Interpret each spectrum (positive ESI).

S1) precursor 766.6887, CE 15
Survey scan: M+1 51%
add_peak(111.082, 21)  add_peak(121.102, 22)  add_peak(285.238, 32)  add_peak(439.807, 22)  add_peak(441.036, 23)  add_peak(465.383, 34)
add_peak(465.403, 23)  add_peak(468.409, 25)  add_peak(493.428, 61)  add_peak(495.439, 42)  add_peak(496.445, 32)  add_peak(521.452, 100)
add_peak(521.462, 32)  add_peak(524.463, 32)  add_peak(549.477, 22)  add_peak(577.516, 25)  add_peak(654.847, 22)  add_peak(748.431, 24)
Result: Ion formula probably C47H92NO6+. Observed at 11.3 min.

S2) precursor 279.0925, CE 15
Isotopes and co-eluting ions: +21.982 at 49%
add_peak(101.975, 6)  add_peak(133.016, 7)  add_peak(133.021, 14)  add_peak(133.090, 5)  add_peak(151.116, 6)  add_peak(152.074, 5)
add_peak(157.109, 5)  add_peak(165.044, 6)  add_peak(171.033, 6)  add_peak(173.051, 12)  add_peak(201.045, 100)[C12H10OP+ from *P(=O)(c1ccccc1)c1ccccc1]  add_peak(202.041, 5)
add_peak(220.235, 5)  add_peak(224.274, 5)  add_peak(239.141, 6)  add_peak(260.135, 10)  add_peak(264.129, 5)  add_peak(279.094, 42)[C18H16OP+ precursor]
Result: [M+H]+ of C18H15OP, probably Triphenylphosphine oxide, O=P(c1ccccc1)(c1ccccc1)c1ccccc1. Class: Benzene and substituted derivatives. (p = 0.85). Observed at 11.6 min.
Structure candidates for C18H15OP [M+H]+, most likely first: Triphenylphosphine oxide, O=P(c1ccccc1)(c1ccccc1)c1ccccc1: 0.85; other: 0.15

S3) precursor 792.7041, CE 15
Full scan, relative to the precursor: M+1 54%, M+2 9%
add_peak(149.130, 18)  add_peak(265.250, 18)  add_peak(450.468, 35)[C30H60NO+]  add_peak(466.387, 20)[C28H52NO4+]  add_peak(493.427, 68)[C31H57O4+]  add_peak(493.437, 22)
add_peak(494.432, 34)  add_peak(495.440, 100)[C31H59O4+]  add_peak(507.441, 18)[C32H59O4+]  add_peak(520.444, 19)  add_peak(521.449, 49)  add_peak(535.471, 41)[C34H63O4+]
add_peak(536.475, 32)  add_peak(549.411, 20)  add_peak(549.490, 19)[C35H65O4+]  add_peak(575.497, 40)  add_peak(576.503, 21)[C36H66NO4+]  add_peak(577.523, 26)[C37H69O4+]
Result: Ion formula probably C49H94NO6+. Class: Glycerolipids. (p = 0.88). Observed at 11.6 min.

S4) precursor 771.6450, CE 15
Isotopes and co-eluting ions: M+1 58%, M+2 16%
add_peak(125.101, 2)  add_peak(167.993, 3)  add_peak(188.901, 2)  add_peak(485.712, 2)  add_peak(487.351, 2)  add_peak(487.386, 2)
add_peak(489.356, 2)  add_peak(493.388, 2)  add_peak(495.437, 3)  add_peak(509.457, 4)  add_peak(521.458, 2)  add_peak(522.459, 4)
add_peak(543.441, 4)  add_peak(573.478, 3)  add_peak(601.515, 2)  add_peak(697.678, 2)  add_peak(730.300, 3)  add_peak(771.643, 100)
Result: Ion formula probably C47H88NaO6+. This ion alone may not settle the call. Observed at 11.8 min.

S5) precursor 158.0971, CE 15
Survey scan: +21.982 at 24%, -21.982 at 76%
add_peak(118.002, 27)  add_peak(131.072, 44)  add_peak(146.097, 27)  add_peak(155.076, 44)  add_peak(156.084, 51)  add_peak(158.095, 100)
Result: The ion is C11H12N+. This scan alone may not settle the call. Observed at 11.8 min.

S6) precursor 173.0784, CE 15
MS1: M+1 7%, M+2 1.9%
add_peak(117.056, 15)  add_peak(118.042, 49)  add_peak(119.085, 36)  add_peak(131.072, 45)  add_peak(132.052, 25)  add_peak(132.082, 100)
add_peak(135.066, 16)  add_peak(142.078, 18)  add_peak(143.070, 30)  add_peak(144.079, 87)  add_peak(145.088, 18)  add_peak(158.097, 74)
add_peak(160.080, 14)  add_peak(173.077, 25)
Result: Not annotated. Observed at 12.0 min.

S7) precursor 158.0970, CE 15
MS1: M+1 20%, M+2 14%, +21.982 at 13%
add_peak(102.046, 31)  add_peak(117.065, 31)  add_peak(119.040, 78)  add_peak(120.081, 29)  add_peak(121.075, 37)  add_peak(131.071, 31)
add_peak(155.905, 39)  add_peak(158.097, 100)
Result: The ion is C11H12N+. This scan alone may not settle the call. Observed at 12.1 min.

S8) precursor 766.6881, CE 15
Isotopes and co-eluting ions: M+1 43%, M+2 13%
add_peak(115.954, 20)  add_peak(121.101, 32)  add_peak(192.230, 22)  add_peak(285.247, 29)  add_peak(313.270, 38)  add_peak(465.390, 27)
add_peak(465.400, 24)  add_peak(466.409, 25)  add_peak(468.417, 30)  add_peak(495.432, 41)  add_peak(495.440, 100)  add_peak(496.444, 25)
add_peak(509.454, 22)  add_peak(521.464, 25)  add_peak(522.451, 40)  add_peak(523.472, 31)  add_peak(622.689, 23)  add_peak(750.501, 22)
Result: Ion formula probably C47H92NO6+. Observed at 12.3 min.

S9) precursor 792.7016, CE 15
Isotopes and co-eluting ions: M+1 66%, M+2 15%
add_peak(285.232, 14)  add_peak(313.274, 21)[C19H37O3+]  add_peak(493.416, 21)  add_peak(493.428, 23)[C31H57O4+]  add_peak(495.430, 22)  add_peak(495.444, 16)[C31H59O4+]
add_peak(496.331, 18)  add_peak(519.429, 24)  add_peak(519.439, 20)[C33H59O4+]  add_peak(520.440, 17)[C32H58NO4+]  add_peak(521.454, 100)[C33H61O4+]  add_peak(522.457, 52)[C32H60NO4+]
add_peak(549.480, 16)  add_peak(549.493, 17)  add_peak(550.494, 15)  add_peak(575.510, 19)  add_peak(631.559, 19)  add_peak(792.705, 50)[C49H94NO6+ precursor]
Result: Ion formula probably C49H94NO6+. (p = 0.75). Observed at 12.3 min.

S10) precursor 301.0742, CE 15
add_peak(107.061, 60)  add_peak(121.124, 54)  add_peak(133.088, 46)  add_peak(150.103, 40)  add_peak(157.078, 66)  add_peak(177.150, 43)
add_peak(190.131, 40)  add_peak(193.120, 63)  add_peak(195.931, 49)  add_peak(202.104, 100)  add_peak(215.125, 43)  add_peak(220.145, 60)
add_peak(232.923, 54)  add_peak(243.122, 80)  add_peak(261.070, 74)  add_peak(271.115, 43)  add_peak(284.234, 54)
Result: The ion is C18H15NaOP+. This ion alone may not settle the call. Much of the strong signal is not assigned to this ion. The spectrum may be mixed. Observed at 12.3 min.

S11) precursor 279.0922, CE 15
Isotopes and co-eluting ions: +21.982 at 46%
add_peak(129.069, 6)  add_peak(134.094, 6)  add_peak(134.099, 6)  add_peak(138.992, 5)  add_peak(144.084, 6)  add_peak(148.090, 6)
add_peak(171.036, 4)  add_peak(173.050, 13)  add_peak(173.056, 4)  add_peak(183.037, 16)  add_peak(184.039, 8)  add_peak(194.096, 4)
add_peak(201.047, 100)[C12H10OP+ from *P(=O)(c1ccccc1)c1ccccc1]  add_peak(201.208, 4)  add_peak(241.119, 5)  add_peak(244.016, 4)  add_peak(262.994, 4)  add_peak(279.092, 13)[C18H16OP+ precursor]
Result: [M+H]+ of C18H15OP, probably Triphenylphosphine oxide, O=P(c1ccccc1)(c1ccccc1)c1ccccc1. Class: Benzene and substituted derivatives. (p = 0.74). Observed at 12.4 min.
Structure candidates for C18H15OP [M+H]+, most likely first: Triphenylphosphine oxide, O=P(c1ccccc1)(c1ccccc1)c1ccccc1: 0.74; other: 0.26

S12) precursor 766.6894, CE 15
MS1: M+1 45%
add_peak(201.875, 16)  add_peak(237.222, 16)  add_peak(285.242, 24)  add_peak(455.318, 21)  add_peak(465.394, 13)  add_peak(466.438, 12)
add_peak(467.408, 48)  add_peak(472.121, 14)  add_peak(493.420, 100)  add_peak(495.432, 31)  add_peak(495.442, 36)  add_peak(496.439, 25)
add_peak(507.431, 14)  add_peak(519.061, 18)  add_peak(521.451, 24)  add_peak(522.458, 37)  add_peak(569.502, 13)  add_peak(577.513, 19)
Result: The ion is C47H92NO6+. Observed at 12.6 min.

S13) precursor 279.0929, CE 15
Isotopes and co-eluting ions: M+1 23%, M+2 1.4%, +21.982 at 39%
add_peak(106.065, 13)  add_peak(129.071, 11)  add_peak(147.071, 4)  add_peak(154.078, 5)  add_peak(171.036, 8)  add_peak(173.052, 7)
add_peak(173.097, 11)  add_peak(173.146, 5)  add_peak(174.053, 7)  add_peak(201.047, 100)[C12H10OP+ (C6H6 lost)]  add_peak(202.050, 16)  add_peak(211.134, 4)
add_peak(219.053, 4)  add_peak(234.087, 5)  add_peak(237.032, 4)  add_peak(237.113, 4)  add_peak(252.176, 8)  add_peak(279.094, 17)[C18H16OP+ precursor]
Result: [M+H]+ of C18H15OP; best candidate, uncertain: Triphenylphosphine oxide, O=P(c1ccccc1)(c1ccccc1)c1ccccc1. Class: Benzene and substituted derivatives. (p = 0.61). Observed at 12.7 min.
Structure candidates for C18H15OP [M+H]+, most likely first: Triphenylphosphine oxide, O=P(c1ccccc1)(c1ccccc1)c1ccccc1: 0.61; other: 0.39

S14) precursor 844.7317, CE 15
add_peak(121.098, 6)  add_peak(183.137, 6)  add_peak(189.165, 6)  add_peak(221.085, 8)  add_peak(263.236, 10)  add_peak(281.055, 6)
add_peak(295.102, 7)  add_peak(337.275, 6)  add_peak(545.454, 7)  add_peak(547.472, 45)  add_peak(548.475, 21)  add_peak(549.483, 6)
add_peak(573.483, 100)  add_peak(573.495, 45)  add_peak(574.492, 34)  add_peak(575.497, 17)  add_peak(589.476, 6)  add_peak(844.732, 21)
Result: Ion formula probably C53H98NO6+. Observed at 12.8 min.

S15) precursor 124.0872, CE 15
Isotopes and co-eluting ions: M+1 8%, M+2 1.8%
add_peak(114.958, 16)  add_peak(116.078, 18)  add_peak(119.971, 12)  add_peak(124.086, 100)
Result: Ion formula probably C6H10N3+. Observed at 12.9 min.

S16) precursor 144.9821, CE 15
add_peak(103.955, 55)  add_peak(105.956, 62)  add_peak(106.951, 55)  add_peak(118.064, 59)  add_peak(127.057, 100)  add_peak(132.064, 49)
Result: Ion formula probably C5H2N2NaS+. This scan alone may not settle the call. Much of the strong signal is not assigned to this ion. Observed at 13.0 min.

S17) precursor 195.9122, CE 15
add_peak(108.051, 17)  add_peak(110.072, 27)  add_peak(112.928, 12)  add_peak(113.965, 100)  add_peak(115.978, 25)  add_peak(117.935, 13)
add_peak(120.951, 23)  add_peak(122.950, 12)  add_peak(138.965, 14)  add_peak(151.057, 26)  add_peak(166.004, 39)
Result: Likely inorganic or metal-containing ion. This scan alone may not settle the call. (p = 0.78). Observed at 13.8 min.

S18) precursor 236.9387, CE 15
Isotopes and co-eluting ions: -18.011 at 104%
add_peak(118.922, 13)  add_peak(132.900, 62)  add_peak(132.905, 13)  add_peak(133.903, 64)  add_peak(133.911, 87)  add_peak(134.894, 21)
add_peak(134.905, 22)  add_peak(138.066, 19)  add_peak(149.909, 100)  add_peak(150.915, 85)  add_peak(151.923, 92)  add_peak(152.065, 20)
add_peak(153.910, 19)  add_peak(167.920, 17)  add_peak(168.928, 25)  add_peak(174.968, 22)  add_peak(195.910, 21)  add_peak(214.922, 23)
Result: Likely inorganic or metal-containing ion. (p = 0.80). Observed at 14.3 min.

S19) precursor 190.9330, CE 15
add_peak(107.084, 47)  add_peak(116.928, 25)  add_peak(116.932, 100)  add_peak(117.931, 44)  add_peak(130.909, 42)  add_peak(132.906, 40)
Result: Likely inorganic or metal-containing ion. This scan alone may not settle the call. (p = 0.76). Observed at 14.4 min.

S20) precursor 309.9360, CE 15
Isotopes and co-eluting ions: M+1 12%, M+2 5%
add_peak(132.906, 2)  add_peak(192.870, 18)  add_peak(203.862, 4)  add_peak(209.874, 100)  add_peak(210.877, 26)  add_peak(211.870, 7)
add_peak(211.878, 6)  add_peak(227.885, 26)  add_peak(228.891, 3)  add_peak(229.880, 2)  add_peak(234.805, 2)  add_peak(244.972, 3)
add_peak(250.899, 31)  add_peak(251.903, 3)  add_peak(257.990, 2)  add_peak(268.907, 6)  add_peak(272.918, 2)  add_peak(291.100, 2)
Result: Likely inorganic or metal-containing ion. (p = 0.80). Observed at 14.4 min.

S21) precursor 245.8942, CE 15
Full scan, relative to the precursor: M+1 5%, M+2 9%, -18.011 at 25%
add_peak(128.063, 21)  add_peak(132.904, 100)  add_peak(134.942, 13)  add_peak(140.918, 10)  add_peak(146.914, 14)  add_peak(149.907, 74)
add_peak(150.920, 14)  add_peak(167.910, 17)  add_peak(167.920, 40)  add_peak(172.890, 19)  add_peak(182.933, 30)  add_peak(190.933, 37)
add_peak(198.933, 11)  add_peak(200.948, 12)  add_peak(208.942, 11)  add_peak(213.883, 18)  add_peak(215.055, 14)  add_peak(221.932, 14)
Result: Likely inorganic or metal-containing ion. This scan alone may not settle the call. (p = 0.78). Observed at 14.6 min.

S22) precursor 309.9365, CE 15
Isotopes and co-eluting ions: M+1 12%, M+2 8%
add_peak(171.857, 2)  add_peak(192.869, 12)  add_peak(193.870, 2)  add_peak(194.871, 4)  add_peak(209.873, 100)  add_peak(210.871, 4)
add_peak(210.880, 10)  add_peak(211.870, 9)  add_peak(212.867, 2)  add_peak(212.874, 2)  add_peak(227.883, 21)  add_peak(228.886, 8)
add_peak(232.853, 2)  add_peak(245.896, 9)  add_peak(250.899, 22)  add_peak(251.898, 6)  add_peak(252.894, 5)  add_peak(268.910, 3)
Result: Likely inorganic or metal-containing ion. (p = 0.80). Observed at 14.8 min.

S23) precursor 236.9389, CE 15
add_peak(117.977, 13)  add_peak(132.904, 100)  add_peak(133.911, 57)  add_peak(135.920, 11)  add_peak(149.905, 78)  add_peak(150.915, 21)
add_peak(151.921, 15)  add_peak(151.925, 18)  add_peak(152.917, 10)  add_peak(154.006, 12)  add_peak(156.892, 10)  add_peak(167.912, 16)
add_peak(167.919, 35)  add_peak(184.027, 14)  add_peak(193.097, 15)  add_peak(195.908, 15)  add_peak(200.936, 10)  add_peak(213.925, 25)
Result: Likely inorganic or metal-containing ion. This scan alone may not settle the call. (p = 0.78) The spectrum may be mixed. Observed at 14.9 min.

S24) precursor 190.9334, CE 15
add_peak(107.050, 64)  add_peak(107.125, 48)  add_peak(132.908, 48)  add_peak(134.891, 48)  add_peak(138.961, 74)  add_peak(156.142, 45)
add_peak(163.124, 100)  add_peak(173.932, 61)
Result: Likely inorganic or metal-containing ion. This scan alone may not settle the call. (p = 0.78). Observed at 15.0 min.

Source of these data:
Acquired on: Waters SYNAPT G2-S
